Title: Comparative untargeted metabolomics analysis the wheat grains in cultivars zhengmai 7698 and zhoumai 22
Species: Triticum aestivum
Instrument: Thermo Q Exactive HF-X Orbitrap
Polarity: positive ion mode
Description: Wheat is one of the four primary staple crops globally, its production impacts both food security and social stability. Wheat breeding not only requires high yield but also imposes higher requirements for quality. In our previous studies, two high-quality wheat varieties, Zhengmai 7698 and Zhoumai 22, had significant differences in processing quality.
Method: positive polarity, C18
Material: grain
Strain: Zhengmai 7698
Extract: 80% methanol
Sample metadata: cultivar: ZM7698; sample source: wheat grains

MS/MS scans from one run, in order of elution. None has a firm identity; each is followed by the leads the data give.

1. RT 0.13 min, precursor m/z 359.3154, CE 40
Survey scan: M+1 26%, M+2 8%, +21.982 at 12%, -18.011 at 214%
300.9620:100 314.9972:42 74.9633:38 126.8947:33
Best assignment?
Best ion formula, uncertain: C21H43O4+. This ion alone may not settle the call. Much of the strong signal is not assigned to this ion.

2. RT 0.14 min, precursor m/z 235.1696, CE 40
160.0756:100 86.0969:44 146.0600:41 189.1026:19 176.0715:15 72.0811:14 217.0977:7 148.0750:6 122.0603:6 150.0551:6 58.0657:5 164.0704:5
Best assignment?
Low-mass fragments fit 86.0969 C5H12N+, 72.0811 C4H10N+, 58.0657 C3H8N+. Possible markers: 86.0969 (leucine or isoleucine immonium). The spectrum may be mixed.

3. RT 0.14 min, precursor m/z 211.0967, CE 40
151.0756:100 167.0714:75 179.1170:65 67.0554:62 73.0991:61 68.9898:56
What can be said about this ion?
Ion C11H15O4+, likely [M+H]+ of C11H14O4; structure open. The spectrum may be mixed.

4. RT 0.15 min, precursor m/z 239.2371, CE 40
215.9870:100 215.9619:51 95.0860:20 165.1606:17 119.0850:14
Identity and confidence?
Best ion formula, uncertain: C16H31O+. Much of the strong signal is not assigned to this ion. The spectrum may be mixed.

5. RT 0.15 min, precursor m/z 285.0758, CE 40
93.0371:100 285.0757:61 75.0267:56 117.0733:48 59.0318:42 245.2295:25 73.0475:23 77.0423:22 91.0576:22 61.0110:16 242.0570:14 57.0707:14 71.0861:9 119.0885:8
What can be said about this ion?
Low-mass fragments fit 71.0861 C5H11+, 57.0707 C4H9+. The spectrum may be mixed.

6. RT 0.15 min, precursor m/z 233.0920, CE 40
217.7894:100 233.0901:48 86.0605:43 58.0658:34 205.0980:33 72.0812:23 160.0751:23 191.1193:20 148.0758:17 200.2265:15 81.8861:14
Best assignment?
Ion formula C12H13N2O3+; adduct and structure open. A better scan would help confirm this. The spectrum may be mixed.

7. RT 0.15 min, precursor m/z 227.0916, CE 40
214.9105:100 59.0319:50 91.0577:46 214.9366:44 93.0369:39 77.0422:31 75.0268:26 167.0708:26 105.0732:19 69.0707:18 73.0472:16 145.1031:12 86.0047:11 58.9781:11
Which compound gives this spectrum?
Best ion formula, uncertain: C11H15O5+. This ion alone may not settle the call. Much of the strong signal is not assigned to this ion. The spectrum may be mixed.

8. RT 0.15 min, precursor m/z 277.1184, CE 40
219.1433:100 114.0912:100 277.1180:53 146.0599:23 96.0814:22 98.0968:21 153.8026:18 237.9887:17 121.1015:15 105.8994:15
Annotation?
Best ion formula, uncertain: C14H17N2O4+. A better scan would help confirm this. The spectrum may be mixed.
Peak formulas, by exact mass: 96.0814 C6H10N+; 98.0968 C6H12N+; 114.0912 C6H12NO+; 121.1015 C9H13+; 146.0599 C9H8NO+; 277.1180 C14H17N2O4+ precursor

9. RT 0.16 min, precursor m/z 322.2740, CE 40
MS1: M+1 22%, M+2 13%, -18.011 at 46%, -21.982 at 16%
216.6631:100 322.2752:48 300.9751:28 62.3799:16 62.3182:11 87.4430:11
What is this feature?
Ion formula C20H36NO2+; adduct and structure open. A better scan would help confirm this. Much of the strong signal is not assigned to this ion.

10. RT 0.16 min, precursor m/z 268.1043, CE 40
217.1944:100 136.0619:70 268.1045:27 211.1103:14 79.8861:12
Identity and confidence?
Ion formula C10H14N5O4+; adduct and structure open. A better scan would help confirm this. Much of the strong signal is not assigned to this ion.

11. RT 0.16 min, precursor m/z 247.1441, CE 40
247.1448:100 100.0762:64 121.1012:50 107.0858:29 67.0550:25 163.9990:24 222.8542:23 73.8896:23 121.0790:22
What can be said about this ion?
Best ion formula, uncertain: C14H19N2O2+. The spectrum may be mixed.
Peak formulas, by exact mass: 67.0550 C5H7+; 100.0762 C5H10NO+; 107.0858 C8H11+; 121.1012 C9H13+; 247.1448 C14H19N2O2+ precursor

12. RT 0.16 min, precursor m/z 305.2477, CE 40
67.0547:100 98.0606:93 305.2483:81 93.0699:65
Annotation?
Best ion formula, uncertain: C20H33O2+. The spectrum may be mixed.
Candidates for C20H32O2 [M+H]+, with the chance of each: COC=C1CCC(C2CCC3CC(=COC)CCC3C2)CC1: 7%; 8-(10-tetracyclo[6.4.0.02,7.03,6]dodecanyl)octanoic acid, O=C(O)CCCCCCCC1CCC2C(C1)C1C3CCC3C21: 5%; other: 88%
Peak formulas, by exact mass: 67.0547 C5H7+; 93.0699 C7H9+; 305.2483 C20H33O2+ precursor

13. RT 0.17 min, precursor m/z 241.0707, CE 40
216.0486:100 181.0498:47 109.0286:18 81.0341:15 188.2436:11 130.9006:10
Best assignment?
Ion formula C11H13O6+; adduct and structure open. A better scan would help confirm this. The spectrum may be mixed.

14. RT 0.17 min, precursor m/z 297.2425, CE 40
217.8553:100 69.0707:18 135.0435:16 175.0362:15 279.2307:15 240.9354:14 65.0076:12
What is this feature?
Best ion formula, uncertain: C18H33O3+. Much of the strong signal is not assigned to this ion. The spectrum may be mixed.

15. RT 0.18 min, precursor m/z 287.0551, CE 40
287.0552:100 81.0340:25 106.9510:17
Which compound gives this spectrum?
Best ion formula, uncertain: C15H11O6+. A better scan would help confirm this. The spectrum may be mixed.
Peak formulas, by exact mass: 81.0340 C5H5O+; 287.0552 C15H11O6+ precursor
